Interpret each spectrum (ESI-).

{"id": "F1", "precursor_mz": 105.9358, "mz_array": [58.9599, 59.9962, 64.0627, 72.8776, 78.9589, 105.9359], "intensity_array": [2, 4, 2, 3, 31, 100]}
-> Reads as inorganic or metal-containing ion. Retention time: 129 s. CE 40.

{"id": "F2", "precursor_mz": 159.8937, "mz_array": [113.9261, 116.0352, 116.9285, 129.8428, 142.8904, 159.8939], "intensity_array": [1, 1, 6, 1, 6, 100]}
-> Reads as inorganic or metal-containing ion. Retention time: 129 s. CE 40.

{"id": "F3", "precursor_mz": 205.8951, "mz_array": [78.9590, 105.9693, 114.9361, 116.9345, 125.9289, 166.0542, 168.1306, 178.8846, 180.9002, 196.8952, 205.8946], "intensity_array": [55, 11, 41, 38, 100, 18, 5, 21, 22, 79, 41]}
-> Reads as inorganic or metal-containing ion. Retention time: 129 s. CE 40.

{"id": "F4", "precursor_mz": 149.0007, "mz_array": [78.9591, 96.9695, 149.0008], "intensity_array": [89, 4, 100], "ann": ["O3P-", "", "C4H6O4P- precursor"]}
-> Best ion formula, uncertain: C4H6O4P-. Retention time: 130 s. CE 40.
Structure candidates for C4H7O4P [M-H]-, most likely first: cyclobuten-1-yl dihydrogen phosphate, O=P(O)(O)OC1=CCC1, p=21% | buta-1,3-dien-2-yl dihydrogen phosphate, C=CC(=C)OP(=O)(O)O, p=11% | O=P1(O)OCC=CCO1, p=4% | but-2-ynyl dihydrogen phosphate, CC#CCOP(=O)(O)O (in silico), p=3% | something else, p=61%

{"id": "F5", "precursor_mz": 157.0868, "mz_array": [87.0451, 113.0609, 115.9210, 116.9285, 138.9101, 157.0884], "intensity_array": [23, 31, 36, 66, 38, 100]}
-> Best ion formula, uncertain: C8H13O3-. The spectrum may be mixed. Retention time: 130 s. CE 40.

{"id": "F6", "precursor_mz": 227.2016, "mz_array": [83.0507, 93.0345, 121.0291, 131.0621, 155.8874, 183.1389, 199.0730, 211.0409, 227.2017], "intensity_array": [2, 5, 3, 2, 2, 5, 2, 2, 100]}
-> Likely formula C14H28O2 ([M-H]-, ion C14H27O2-). Retention time: 131 s. CE 40.

{"id": "F7", "precursor_mz": 179.0115, "mz_array": [78.9590, 149.0009, 179.0115], "intensity_array": [32, 100, 20], "ann": ["O3P-", "C4H6O4P-", "C5H8O5P- precursor"]}
-> Best ion formula, uncertain: C5H8O5P-. Retention time: 131 s. CE 40.
Structure candidates for C5H9O5P [M-H]-, most likely first: O=P12OCC(CO)(CO1)CO2, p=25% | something else, p=75%

{"id": "F8", "precursor_mz": 265.1479, "mz_array": [79.9570, 96.9601, 178.0509, 179.0529, 233.8082, 265.1473], "intensity_array": [3, 100, 3, 7, 4, 94], "ann": ["", "HO4S-", "", "", "", "C12H25O4S- precursor"]}
-> Likely formula C12H26O4S ([M-H]-, ion C12H25O4S-). Class: Organic sulfuric acids and derivatives. Retention time: 132 s. CE 40.
Structure candidates for C12H26O4S [M-H]-, most likely first: Dodecyl sulfate, CCCCCCCCCCCCOS(=O)(=O)O, p=30% | dodecan-5-yl hydrogen sulfate, CCCCCCCC(CCCC)OS(=O)(=O)O, p=5% | dodecan-6-yl hydrogen sulfate, CCCCCCC(CCCCC)OS(=O)(=O)O, p=5% | 2-methylundecyl hydrogen sulfate, CCCCCCCCCC(C)COS(=O)(=O)O, p=4% | 7-methylundecyl hydrogen sulfate, CCCCC(C)CCCCCCOS(=O)(=O)O, p=4% | something else, p=52%

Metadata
MS platform: Thermo Q Exactive HF-X Orbitrap
Run type: pooled QC
Method: data-dependent MS/MS, negative mode
Run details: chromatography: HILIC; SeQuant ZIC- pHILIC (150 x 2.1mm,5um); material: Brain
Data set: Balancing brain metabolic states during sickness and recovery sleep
